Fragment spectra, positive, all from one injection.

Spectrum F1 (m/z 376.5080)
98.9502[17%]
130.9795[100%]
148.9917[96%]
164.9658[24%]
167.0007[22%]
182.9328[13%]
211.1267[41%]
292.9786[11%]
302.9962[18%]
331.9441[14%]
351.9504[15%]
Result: Reads as inorganic or metal-containing ion. This scan alone may not settle the call. Eluted at 78 s.

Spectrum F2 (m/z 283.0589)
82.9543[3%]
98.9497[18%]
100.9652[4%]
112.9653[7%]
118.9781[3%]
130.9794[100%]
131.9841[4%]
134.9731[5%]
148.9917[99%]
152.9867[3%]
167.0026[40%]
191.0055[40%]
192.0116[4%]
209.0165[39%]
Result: Reads as inorganic or metal-containing ion. Eluted at 111 s.

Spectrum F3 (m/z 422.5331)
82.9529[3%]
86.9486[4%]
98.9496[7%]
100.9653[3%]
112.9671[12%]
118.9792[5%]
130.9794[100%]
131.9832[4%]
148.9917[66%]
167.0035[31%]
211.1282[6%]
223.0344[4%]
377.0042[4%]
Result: Reads as inorganic or metal-containing ion. Eluted at 113 s.

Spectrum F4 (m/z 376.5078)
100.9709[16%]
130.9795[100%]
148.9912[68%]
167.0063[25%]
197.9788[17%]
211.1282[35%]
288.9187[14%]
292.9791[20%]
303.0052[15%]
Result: Reads as inorganic or metal-containing ion. This scan alone may not settle the call. Eluted at 115 s.

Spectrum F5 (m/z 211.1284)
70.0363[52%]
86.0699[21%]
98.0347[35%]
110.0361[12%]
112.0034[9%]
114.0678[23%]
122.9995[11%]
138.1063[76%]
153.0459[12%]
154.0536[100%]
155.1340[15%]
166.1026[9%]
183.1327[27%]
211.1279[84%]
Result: Precursor loses CO to 183.1327. Eluted at 117 s.

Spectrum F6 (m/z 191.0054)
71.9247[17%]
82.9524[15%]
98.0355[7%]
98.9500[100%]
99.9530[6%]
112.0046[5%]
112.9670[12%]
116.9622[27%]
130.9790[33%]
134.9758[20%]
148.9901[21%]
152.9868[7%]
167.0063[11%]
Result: Reads as inorganic or metal-containing ion. Eluted at 119 s.

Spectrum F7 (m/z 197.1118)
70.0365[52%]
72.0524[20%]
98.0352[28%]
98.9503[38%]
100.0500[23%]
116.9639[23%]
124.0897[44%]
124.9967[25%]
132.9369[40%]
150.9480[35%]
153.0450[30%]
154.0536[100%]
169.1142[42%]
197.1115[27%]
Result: No confident match or formula. Eluted at 134 s.

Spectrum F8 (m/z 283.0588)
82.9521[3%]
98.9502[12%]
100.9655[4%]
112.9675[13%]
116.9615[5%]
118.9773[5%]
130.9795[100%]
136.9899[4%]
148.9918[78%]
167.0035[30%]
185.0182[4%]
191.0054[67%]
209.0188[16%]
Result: Reads as inorganic or metal-containing ion. Eluted at 137 s.

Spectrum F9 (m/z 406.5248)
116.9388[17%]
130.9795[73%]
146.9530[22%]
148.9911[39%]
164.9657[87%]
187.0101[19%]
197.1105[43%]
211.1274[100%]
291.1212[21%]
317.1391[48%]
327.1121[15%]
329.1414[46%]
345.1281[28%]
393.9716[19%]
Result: Reads as inorganic or metal-containing ion. This scan alone may not settle the call. Eluted at 143 s.

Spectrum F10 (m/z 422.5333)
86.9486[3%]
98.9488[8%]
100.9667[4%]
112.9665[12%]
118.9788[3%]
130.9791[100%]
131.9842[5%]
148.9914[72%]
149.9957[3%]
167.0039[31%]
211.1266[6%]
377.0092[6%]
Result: Reads as inorganic or metal-containing ion. Eluted at 151 s.

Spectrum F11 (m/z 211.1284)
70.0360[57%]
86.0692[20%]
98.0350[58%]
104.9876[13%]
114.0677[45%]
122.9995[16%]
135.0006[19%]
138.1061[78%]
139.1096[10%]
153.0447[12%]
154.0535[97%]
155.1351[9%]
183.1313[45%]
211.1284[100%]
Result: Not annotated. Eluted at 153 s.

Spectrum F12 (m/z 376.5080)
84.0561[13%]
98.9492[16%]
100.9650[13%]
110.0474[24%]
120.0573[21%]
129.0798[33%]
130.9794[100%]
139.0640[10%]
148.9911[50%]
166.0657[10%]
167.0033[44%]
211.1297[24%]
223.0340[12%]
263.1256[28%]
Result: Reads as inorganic or metal-containing ion. This scan alone may not settle the call. Eluted at 155 s.

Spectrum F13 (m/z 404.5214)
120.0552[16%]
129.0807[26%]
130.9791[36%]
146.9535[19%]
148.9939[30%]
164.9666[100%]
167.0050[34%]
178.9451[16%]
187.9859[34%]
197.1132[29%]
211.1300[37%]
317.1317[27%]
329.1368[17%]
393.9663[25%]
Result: Reads as inorganic or metal-containing ion. This scan alone may not settle the call. Eluted at 163 s.

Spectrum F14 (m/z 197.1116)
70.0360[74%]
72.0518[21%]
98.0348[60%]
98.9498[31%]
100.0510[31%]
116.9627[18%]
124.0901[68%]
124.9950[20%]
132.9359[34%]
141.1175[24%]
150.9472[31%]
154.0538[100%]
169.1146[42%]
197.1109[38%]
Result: No annotation. Eluted at 163 s.

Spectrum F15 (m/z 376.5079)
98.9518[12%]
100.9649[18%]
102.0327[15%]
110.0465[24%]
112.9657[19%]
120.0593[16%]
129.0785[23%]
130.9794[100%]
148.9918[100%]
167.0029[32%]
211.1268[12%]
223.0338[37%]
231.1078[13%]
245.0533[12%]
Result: Reads as inorganic or metal-containing ion. This scan alone may not settle the call. Eluted at 185 s.

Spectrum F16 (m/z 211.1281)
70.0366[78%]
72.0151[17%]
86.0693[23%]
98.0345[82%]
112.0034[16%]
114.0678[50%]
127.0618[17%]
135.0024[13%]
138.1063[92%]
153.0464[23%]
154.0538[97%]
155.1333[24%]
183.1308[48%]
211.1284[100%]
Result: No annotation. Eluted at 185 s.

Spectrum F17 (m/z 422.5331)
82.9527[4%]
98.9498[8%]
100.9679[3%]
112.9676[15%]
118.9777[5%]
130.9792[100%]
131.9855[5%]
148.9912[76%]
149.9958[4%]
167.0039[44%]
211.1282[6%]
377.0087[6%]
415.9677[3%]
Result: Reads as inorganic or metal-containing ion. Eluted at 188 s.

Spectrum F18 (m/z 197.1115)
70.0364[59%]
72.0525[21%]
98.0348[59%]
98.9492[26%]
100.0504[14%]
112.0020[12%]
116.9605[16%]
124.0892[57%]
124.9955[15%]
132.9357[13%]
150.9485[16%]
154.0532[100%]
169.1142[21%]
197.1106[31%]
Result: Unassigned. Eluted at 201 s.

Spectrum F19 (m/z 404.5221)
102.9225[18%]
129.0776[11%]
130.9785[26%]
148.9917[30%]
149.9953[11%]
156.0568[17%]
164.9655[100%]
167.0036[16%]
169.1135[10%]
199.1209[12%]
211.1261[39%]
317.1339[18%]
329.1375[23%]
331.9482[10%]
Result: Reads as inorganic or metal-containing ion. This scan alone may not settle the call. Eluted at 210 s.

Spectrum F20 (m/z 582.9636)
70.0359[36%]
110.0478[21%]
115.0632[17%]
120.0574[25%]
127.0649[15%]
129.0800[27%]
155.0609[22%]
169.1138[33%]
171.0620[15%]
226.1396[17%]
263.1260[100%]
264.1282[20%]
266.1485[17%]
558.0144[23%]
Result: Unassigned. Eluted at 211 s.

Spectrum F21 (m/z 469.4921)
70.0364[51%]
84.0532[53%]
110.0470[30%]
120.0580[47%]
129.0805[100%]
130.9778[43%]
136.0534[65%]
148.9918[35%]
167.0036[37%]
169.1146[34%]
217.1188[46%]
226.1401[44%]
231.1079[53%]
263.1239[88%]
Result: Unknown. Eluted at 218 s.

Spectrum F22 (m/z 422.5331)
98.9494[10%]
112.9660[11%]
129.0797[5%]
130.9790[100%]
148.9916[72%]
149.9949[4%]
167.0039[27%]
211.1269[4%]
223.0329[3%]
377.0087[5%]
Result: Reads as inorganic or metal-containing ion. Eluted at 223 s.

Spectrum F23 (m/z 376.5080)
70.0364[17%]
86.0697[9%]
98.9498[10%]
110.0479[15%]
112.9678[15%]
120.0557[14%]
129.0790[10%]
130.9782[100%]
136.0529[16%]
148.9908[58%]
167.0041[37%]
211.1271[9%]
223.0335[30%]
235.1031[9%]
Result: Reads as inorganic or metal-containing ion. This scan alone may not settle the call. Eluted at 224 s.

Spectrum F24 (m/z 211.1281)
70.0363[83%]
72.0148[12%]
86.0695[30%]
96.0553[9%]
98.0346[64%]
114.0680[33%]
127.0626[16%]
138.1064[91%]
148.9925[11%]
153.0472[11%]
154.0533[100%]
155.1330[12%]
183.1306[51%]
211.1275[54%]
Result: No annotation. Eluted at 224 s.

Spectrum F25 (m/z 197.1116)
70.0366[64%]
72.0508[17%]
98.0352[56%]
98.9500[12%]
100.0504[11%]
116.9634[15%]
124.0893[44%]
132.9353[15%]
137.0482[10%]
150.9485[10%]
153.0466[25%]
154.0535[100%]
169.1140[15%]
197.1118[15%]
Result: Not annotated. Eluted at 240 s.

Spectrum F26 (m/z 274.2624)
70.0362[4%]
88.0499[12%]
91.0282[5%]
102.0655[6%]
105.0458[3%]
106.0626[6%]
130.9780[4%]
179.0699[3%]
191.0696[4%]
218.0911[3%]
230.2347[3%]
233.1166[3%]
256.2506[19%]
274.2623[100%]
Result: Precursor loses H2O to 256.2506. Eluted at 253 s.

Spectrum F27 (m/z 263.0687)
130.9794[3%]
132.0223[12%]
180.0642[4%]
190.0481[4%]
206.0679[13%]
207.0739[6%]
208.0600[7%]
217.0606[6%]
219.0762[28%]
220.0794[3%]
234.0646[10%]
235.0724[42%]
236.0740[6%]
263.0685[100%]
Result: Probably not a sample metabolite as such: calcium adduct ion, CaC9H16N2O3Na+. Eluted at 257 s.

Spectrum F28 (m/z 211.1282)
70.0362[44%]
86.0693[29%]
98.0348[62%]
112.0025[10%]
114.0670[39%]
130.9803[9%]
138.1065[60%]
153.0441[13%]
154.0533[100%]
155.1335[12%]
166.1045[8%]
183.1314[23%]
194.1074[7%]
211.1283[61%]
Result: Unknown. Eluted at 258 s.

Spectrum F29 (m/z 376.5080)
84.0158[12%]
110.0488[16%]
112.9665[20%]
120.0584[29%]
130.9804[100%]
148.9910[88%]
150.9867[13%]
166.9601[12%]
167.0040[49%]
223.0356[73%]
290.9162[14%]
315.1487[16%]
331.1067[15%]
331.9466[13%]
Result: Reads as inorganic or metal-containing ion. This scan alone may not settle the call. Eluted at 260 s.

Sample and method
Acquired on: impact HD
Run details: run type: pooled QC
Title: Human Skin Microbiome Isolates
Repository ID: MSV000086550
